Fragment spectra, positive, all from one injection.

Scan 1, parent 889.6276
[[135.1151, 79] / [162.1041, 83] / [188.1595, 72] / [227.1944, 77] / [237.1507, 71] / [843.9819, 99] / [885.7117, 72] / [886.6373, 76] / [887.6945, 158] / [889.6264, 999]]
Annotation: Tentative composition C46H90NaO14+. Another ion of the same compound would help confirm this. Elutes at 9.0 min.

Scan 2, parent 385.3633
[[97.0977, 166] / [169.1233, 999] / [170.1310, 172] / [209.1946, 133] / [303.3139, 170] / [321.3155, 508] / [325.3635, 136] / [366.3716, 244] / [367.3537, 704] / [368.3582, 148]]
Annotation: Tentative composition C24H49O3+. A better scan would help confirm this. Elutes at 9.0 min.
Peak assignments: m/z 169.1233 C10H17O2+; m/z 321.3155 C22H41O+ (loss of C2H8O2); m/z 367.3537 C24H47O2+ (loss of H2O)

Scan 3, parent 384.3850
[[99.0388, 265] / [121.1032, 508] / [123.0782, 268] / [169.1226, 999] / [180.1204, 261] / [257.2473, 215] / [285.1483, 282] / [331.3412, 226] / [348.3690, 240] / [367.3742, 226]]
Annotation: Not annotated. Elutes at 9.0 min.

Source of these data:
Sample origin: Homo sapiens
Instrument: maXis
Preparation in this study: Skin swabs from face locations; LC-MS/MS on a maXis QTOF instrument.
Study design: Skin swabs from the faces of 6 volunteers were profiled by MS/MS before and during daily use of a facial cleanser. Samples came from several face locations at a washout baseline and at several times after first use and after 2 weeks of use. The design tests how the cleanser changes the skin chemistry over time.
Material: facial skin swab
Treatment: Colgate facial cleanser
Time: day 1, 8 hours after first use
Project: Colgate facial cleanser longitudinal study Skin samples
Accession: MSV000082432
